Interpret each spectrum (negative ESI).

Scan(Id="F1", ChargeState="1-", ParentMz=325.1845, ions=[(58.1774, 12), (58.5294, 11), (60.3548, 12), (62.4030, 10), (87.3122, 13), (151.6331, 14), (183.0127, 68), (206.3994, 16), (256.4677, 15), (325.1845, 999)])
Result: Ion formula probably C18H29O3S-. This scan alone may not settle the call. Retention time: 12.9 min. Energy setting: 30.

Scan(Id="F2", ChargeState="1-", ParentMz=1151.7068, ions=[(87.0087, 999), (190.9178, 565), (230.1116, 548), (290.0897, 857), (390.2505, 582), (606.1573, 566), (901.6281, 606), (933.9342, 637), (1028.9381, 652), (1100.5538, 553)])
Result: Ion formula probably C57H103N2O21-. This scan alone may not settle the call. Retention time: 13.2 min. Energy setting: 30.

Scan(Id="F3", ChargeState="1-", ParentMz=856.5143, ions=[(67.9271, 158), (78.9587, 201, "O3P-"), (152.9960, 999, "C3H6O5P-"), (230.2742, 147), (303.2303, 221), (303.8313, 186), (329.2488, 896, "C22H33O2-"), (465.2401, 185, "C25H38O6P-"), (642.9632, 168), (770.2263, 161)])
Result: A weak lead: PS 42:9, C48H76NO10P, [M-H]-. Retention time: 12.7 min. Energy setting: 30.

Scan(Id="F4", ChargeState="1-", ParentMz=325.1843, ions=[(50.0421, 7), (54.9279, 8), (58.9203, 9), (80.0920, 8), (183.0126, 80, "C8H7O3S-"), (193.1391, 10), (223.1414, 10), (226.9952, 11), (253.7275, 10), (325.1843, 999, "C18H29O3S- (precursor)")])
Result: C18H29O3S-; most likely C18H30O3S as [M-H]-. No structure assigned. This scan alone may not settle the call. Retention time: 12.7 min. Energy setting: 30.
Chance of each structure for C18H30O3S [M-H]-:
Dodecylbenzenesulfonic acid, CCCCCCCCCCCCc1ccc(S(=O)(=O)O)cc1 (0.26)
2-dodecylbenzenesulfonic acid, CCCCCCCCCCCCc1ccccc1S(=O)(=O)O (0.07)
4-dodecan-3-ylbenzenesulfonic acid, CCCCCCCCCC(CC)c1ccc(S(=O)(=O)O)cc1 (0.07)
not listed (0.60)

Scan(Id="F5", ChargeState="1-", ParentMz=325.1843, ions=[(100.3605, 16), (121.2164, 16), (121.6565, 16), (137.2434, 19), (183.0125, 71, "C8H7O3S-"), (206.2030, 18), (306.5087, 16), (325.1844, 999, "C18H29O3S- (precursor)")])
Result: C18H29O3S-; most likely C18H30O3S as [M-H]-. No structure assigned. Class: Benzene and substituted derivatives. This scan alone may not settle the call. Retention time: 13.2 min. Energy setting: 30.
Chance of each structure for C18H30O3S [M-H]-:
Dodecylbenzenesulfonic acid, CCCCCCCCCCCCc1ccc(S(=O)(=O)O)cc1 (0.28)
4-dodecan-3-ylbenzenesulfonic acid, CCCCCCCCCC(CC)c1ccc(S(=O)(=O)O)cc1 (0.08)
2-dodecylbenzenesulfonic acid, CCCCCCCCCCCCc1ccccc1S(=O)(=O)O (0.05)
not listed (0.59)

Scan(Id="F6", ChargeState="1-", ParentMz=325.1844, ions=[(149.0488, 15), (183.0122, 87, "C8H7O3S-"), (325.1843, 999, "C18H29O3S- (precursor)")])
Result: C18H29O3S-; most likely C18H30O3S as [M-H]-. No structure assigned. Class: Benzene and substituted derivatives. This scan alone may not settle the call. Retention time: 13.1 min. Energy setting: 30.
Chance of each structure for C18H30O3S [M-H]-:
Dodecylbenzenesulfonic acid, CCCCCCCCCCCCc1ccc(S(=O)(=O)O)cc1 (0.30)
4-dodecan-3-ylbenzenesulfonic acid, CCCCCCCCCC(CC)c1ccc(S(=O)(=O)O)cc1 (0.05)
2-dodecylbenzenesulfonic acid, CCCCCCCCCCCCc1ccccc1S(=O)(=O)O (0.04)
not listed (0.61)

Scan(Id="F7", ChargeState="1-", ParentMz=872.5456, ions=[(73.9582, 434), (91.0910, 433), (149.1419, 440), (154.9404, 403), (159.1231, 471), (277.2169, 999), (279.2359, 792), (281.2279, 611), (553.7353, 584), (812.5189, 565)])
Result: Composition C49H79NO10P-; not identified further. This scan alone may not settle the call. Retention time: 12.9 min. Energy setting: 30.

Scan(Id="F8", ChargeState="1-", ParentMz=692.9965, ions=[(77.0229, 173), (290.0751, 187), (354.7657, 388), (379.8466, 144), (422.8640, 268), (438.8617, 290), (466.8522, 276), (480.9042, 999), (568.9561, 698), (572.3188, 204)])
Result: Reads as inorganic or metal-containing ion. Retention time: 13.1 min. Energy setting: 30.

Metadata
Mass spectrometer: Thermo Q Exactive Orbitrap
Study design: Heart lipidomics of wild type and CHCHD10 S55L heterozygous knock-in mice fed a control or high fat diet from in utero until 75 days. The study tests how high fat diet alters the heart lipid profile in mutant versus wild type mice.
Method: negative mode
Run type: pooled QC
Sample: chromatography: Reversed phase; Imtakt Cadenza CD-C18 (150 x 2.1mm, 3um); genotype: WT; sample source: Heart
Data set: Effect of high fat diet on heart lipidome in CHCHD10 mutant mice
